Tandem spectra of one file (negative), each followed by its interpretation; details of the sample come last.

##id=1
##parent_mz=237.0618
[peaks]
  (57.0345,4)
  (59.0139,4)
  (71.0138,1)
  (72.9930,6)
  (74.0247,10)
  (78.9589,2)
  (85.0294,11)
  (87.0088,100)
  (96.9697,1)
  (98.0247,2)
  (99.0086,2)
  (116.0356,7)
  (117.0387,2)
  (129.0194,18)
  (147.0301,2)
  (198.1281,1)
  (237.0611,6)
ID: Tentatively O=C(O)C(=O)CC(O)C(O)C(O)C(O)CO (C8H14O8, [M-H]-). Confidence 0.50. Energy setting: 27.5.
Annotated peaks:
  237.0611 precursor
  129.0194 C5H5O4-
  87.0088 C3H3O3-
  85.0294 C4H5O2-
  72.9930 C2HO3-
  57.0345 C3H5O-
Possible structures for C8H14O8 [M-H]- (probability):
  O=C(O)C(=O)CC(O)C(O)C(O)C(O)CO: 0.50
  3-Deoxy-manno-oct-2-ulosonic acid, O=C(O)C1(O)CC(O)C(O)C(C(O)CO)O1: 0.26
  something else: 0.24

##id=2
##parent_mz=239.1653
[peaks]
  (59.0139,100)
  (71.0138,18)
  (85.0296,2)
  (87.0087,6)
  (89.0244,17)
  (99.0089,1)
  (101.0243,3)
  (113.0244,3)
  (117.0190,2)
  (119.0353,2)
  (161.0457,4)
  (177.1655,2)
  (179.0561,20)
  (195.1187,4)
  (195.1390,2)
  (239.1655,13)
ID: Tentatively the lipid FA 14:2;O (C14H24O3, [M-H]-). Confidence 0.59. Energy setting: 27.5.
Annotated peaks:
  239.1655 precursor
  89.0244 C3H5O3-
  87.0087 C3H3O3-
  71.0138 C3H3O2-
  59.0139 C2H3O2-

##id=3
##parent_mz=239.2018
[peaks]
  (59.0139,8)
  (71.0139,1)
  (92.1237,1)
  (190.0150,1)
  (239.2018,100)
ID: Ion C15H27O2-, likely [M-H]- of C15H28O2; structure open. Confidence 0.90. Energy setting: 27.5.
Annotated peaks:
  239.2018 precursor
  71.0139 C3H3O2-
  59.0139 C2H3O2-

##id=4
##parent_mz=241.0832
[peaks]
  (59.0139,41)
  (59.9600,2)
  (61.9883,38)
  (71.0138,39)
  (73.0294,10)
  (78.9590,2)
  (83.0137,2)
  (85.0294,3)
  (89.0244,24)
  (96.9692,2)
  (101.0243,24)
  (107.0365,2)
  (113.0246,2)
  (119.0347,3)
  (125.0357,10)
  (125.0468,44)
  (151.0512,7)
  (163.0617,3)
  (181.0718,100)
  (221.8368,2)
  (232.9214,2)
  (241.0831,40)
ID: By mass alone: 125.0357 C5H5N2O2-, 101.0243 C4H5O3-, 89.0244 C3H5O3-, 73.0294 C3H5O2-, 71.0138 C3H3O2-, 59.0139 C2H3O2-. Often a marker: 89.0244 (lactate); isomers are possible. No confident formula. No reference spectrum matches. Energy setting: 27.5.

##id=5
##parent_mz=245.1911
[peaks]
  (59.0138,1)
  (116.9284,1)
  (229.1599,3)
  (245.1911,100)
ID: Ion C17H25O-, likely [M-H]- of C17H26O; structure open. Confidence 0.89. Energy setting: 27.5.
Annotated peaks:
  245.1911 precursor
  229.1599 C16H21O- (loss of CH4)

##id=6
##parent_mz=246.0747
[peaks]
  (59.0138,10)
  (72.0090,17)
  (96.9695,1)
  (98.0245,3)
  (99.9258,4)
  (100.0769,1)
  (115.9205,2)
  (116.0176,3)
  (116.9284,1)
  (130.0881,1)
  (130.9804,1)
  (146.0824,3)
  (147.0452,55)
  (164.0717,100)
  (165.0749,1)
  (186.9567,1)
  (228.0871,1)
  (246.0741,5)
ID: By mass alone: 72.0090 C2H2NO2-, 59.0138 C2H3O2-. No confident formula. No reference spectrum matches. Energy setting: 27.5.

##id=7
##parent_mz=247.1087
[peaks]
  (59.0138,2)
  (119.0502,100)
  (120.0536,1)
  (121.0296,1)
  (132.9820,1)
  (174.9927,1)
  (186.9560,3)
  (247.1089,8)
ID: Ion C13H15N2O3-, likely [M-H]- of C13H16N2O3; structure open. Confidence 0.76. Energy setting: 27.5.
Annotated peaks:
  247.1089 precursor
  119.0502 C8H7O-

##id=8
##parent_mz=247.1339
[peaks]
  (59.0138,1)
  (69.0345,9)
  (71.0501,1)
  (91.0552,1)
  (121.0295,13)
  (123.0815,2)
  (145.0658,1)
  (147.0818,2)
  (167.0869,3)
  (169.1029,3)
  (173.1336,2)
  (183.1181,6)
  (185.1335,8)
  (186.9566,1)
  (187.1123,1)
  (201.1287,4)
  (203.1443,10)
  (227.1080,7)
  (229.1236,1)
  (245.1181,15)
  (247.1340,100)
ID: Composition C15H19O3-; not identified further. Confidence 1.00. Energy setting: 27.5.
Annotated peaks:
  247.1340 precursor
  229.1236 C15H17O2- (loss of H2O)
  203.1443 C14H19O- (loss of CO2)
  201.1287 C14H17O- (loss of CH2O2)
  187.1123 C13H15O- (loss of C2H4O2)
  185.1335 C14H17- (loss of CH2O3)
  183.1181 C14H15- (loss of CH2O2 + H2O)
  173.1336 C13H17- (loss of C2H2O3)
  169.1029 C13H13- (loss of C2H6O3)
  167.0869 C13H11- (loss of C2H8O3)
  147.0818 C10H11O-
  145.0658 C10H9O-
  123.0815 C8H11O-
  121.0295 C7H5O2-
  69.0345 C4H5O-
  59.0138 C2H3O2-

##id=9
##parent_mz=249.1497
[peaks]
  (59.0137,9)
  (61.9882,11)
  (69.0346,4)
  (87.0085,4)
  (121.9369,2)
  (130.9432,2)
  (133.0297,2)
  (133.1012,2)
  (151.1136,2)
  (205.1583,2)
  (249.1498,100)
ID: Composition C15H21O3-; not identified further. Confidence 0.98. Energy setting: 27.5.
Annotated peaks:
  249.1498 precursor
  133.1012 C10H13-
  133.0297 C8H5O2-
  87.0085 C3H3O3-
  69.0346 C4H5O-
  59.0137 C2H3O2-

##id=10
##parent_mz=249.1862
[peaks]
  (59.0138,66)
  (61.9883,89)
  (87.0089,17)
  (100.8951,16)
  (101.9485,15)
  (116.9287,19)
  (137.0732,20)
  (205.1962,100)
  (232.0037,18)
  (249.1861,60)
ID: Tentative composition C16H25O2-. Energy setting: 27.5.

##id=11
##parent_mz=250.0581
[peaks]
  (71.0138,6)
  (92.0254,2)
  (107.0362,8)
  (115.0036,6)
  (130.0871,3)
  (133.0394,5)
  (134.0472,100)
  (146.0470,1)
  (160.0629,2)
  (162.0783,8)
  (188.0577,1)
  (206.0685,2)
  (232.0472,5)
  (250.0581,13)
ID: Tentatively 2-(9H-purin-6-ylamino)butanedioic acid, O=C(O)CC(Nc1ncnc2[nH]cnc12)C(=O)O (C9H9N5O4, [M-H]-). Likely class: Carboxylic acids and derivatives. Confidence 0.56. Energy setting: 27.5.
Annotated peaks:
  250.0581 precursor
  232.0472 C9H6N5O3- (loss of H2O)
  162.0783 C7H8N5- (loss of C2O4)
  134.0472 C5H4N5-
  115.0036 C4H3O4-
  107.0362 C4H3N4-
  71.0138 C3H3O2-
Possible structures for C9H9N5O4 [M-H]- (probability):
  2-(9H-purin-6-ylamino)butanedioic acid, O=C(O)CC(Nc1ncnc2[nH]cnc12)C(=O)O: 0.56
  something else: 0.44

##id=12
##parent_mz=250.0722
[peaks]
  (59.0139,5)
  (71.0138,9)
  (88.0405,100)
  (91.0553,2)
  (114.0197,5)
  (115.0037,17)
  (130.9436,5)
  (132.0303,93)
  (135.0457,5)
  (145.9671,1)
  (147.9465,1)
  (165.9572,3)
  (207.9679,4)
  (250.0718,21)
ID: [M-H]- of C12H13NO5, probably Phenylacetylaspartic acid, O=C(O)CC(NC(=O)Cc1ccccc1)C(=O)O. Likely class: Carboxylic acids and derivatives. Confidence 0.85. Energy setting: 27.5.
Annotated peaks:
  250.0718 precursor
  135.0457 C8H7O2-
  132.0303 C4H6NO4-
  115.0037 C4H3O4-
  114.0197 C4H4NO3-
  88.0405 C3H6NO2-
  71.0138 C3H3O2-
  59.0139 C2H3O2- acetate or sugar cross-ring ion
Possible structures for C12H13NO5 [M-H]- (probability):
  Phenylacetylaspartic acid, O=C(O)CC(NC(=O)Cc1ccccc1)C(=O)O: 0.85
  something else: 0.15

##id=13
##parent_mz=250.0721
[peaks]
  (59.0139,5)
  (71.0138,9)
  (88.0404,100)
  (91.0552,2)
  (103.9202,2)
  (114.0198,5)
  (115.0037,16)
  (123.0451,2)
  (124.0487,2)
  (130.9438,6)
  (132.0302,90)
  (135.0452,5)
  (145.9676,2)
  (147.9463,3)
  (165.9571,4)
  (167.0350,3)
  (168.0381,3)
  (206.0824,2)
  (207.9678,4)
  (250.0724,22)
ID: [M-H]- of C12H13NO5, probably Phenylacetylaspartic acid, O=C(O)CC(NC(=O)Cc1ccccc1)C(=O)O. Likely class: Carboxylic acids and derivatives. Confidence 0.84. Energy setting: 27.5.
Annotated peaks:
  250.0724 precursor
  135.0452 C8H7O2-
  132.0302 C4H6NO4-
  115.0037 C4H3O4-
  114.0198 C4H4NO3-
  88.0404 C3H6NO2-
  71.0138 C3H3O2-
  59.0139 C2H3O2- acetate or sugar cross-ring ion
Possible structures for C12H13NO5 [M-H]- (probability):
  Phenylacetylaspartic acid, O=C(O)CC(NC(=O)Cc1ccccc1)C(=O)O: 0.84
  something else: 0.16

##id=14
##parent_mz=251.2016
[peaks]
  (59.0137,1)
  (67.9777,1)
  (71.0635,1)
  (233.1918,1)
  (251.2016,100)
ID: Ion C16H27O2-, likely [M-H]- of C16H28O2; structure open. Energy setting: 27.5.

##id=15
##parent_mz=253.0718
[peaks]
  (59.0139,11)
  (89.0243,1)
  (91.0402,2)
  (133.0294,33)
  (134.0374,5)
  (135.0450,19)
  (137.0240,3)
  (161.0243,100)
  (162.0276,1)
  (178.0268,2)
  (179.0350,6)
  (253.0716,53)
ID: Tentatively O=C(C=Cc1ccc(O)c(O)c1)OC(CO)CO or a related isomer (C12H14O6, [M-H]-). Likely class: Cinnamic acids and derivatives. Confidence 0.51. Energy setting: 27.5.
Annotated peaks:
  253.0716 precursor
  179.0350 C9H7O4- (loss of C3H6O2)
  161.0243 C9H5O3- (loss of C3H8O3)
  135.0450 C8H7O2-
  133.0294 C8H5O2-
  59.0139 C2H3O2-
Possible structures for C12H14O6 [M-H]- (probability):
  O=C(C=Cc1ccc(O)c(O)c1)OCC(O)CO: 0.18
  O=C(C=Cc1ccc(O)c(O)c1)OC(CO)CO: 0.14
  something else: 0.68

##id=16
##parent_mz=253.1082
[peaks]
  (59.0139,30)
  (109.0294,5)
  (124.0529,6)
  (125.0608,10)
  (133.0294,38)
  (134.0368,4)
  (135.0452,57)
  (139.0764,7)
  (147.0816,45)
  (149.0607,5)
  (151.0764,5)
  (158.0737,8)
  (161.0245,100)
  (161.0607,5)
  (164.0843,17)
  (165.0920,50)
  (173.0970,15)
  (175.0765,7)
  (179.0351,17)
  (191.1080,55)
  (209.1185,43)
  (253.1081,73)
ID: Ion C13H17O5-, likely [M-H]- of C13H18O5; structure open. Confidence 0.97. Energy setting: 27.5.
Annotated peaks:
  253.1081 precursor
  209.1185 C12H17O3- (loss of CO2)
  191.1080 C12H15O2- (loss of CH2O3)
  179.0351 C9H7O4- (loss of C4H10O)
  175.0765 C11H11O2- (loss of C2H6O3)
  173.0970 C12H13O- (loss of CH4O4)
  165.0920 C10H13O2- (loss of C3H4O3)
  164.0843 C10H12O2-•
  161.0607 C10H9O2- (loss of C3H8O3)
  151.0764 C9H11O2-
  149.0607 C9H9O2-
  147.0816 C10H11O-
  139.0764 C8H11O2-
  135.0452 C8H7O2-
  133.0294 C8H5O2-
  125.0608 C7H9O2-
  109.0294 C6H5O2-
  59.0139 C2H3O2-

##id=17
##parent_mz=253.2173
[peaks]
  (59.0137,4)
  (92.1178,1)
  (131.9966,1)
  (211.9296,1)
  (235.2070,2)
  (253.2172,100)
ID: Ion C16H29O2-, likely [M-H]- of C16H30O2; structure open. Confidence 0.88. Energy setting: 27.5.
Annotated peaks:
  253.2172 precursor
  235.2070 C16H27O- (loss of H2O)
  59.0137 C2H3O2-

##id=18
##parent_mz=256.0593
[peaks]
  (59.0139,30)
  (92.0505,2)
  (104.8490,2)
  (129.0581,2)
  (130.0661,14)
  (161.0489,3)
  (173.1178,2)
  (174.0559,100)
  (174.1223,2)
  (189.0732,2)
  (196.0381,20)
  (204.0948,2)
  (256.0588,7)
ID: Neutral losses: C2H4O2 to 196.0381. By mass alone: 130.0661 C9H8N-, 59.0139 C2H3O2-. No confident formula. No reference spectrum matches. Energy setting: 27.5.

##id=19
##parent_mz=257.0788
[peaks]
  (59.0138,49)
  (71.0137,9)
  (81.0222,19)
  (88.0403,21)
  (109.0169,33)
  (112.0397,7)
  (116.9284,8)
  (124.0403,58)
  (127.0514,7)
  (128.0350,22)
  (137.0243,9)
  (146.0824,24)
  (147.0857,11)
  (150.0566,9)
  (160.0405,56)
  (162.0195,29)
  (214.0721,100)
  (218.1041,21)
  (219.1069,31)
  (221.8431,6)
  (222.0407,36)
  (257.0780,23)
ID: Neutral losses: H2O + NH3 to 222.0407, HNCO to 214.0721, C5H7NO3 to 128.0350. By mass alone: 146.0824 C6H12NO3-, 128.0350 C5H6NO3-, 127.0514 C5H7N2O2-, 124.0403 C6H6NO2-, 112.0397 C5H6NO2-, 88.0403 C3H6NO2-, 71.0137 C3H3O2-, 59.0138 C2H3O2-. No confident formula. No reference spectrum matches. Energy setting: 27.5.

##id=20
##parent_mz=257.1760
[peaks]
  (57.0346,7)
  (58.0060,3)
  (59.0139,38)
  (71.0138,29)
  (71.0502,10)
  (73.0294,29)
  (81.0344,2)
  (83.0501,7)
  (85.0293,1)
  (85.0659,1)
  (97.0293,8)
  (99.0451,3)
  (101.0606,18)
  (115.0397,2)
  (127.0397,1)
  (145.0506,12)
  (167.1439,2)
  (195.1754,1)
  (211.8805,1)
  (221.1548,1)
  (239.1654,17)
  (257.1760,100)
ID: Tentatively the lipid FA 14:1;O2 (C14H26O4, [M-H]-). Confidence 0.58. Energy setting: 27.5.
Annotated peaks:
  257.1760 precursor
  239.1654 C14H23O3- (loss of H2O)
  167.1439 C11H19O- (loss of C3H6O3)
  145.0506 C6H9O4-
  115.0397 C5H7O3-
  101.0606 C5H9O2-
  99.0451 C5H7O2-
  97.0293 C5H5O2-
  83.0501 C5H7O-
  81.0344 C5H5O-
  73.0294 C3H5O2-
  71.0502 C4H7O-
  71.0138 C3H3O2-
  59.0139 C2H3O2-
  57.0346 C3H5O-

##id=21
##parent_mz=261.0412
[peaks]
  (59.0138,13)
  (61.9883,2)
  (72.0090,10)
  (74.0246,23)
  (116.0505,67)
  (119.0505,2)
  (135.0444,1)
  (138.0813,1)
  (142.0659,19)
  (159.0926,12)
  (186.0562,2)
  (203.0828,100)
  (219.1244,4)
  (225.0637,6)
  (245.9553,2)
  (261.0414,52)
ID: By mass alone: 142.0659 C10H8N-, 74.0246 C2H4NO2-, 72.0090 C2H2NO2-, 59.0138 C2H3O2-. Often a marker: 74.0246 (glycinate); isomers are possible. No confident formula. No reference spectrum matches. Energy setting: 27.5.

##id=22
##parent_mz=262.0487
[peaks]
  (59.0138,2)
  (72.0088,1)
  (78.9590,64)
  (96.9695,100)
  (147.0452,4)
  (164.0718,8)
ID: Ion C9H13NO6P-, likely [M-H]- of C9H14NO6P; structure open. Confidence 0.77. Energy setting: 27.5.
Annotated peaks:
  164.0718 C9H10NO2- (loss of H3PO4)
  96.9695 H2O4P-
  78.9590 O3P-

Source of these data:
Species named by the depositors: Zea mays
MS platform: Q Exactive
Study: Reference metabolome of Zea mays, several tissues, redundant spectra removed
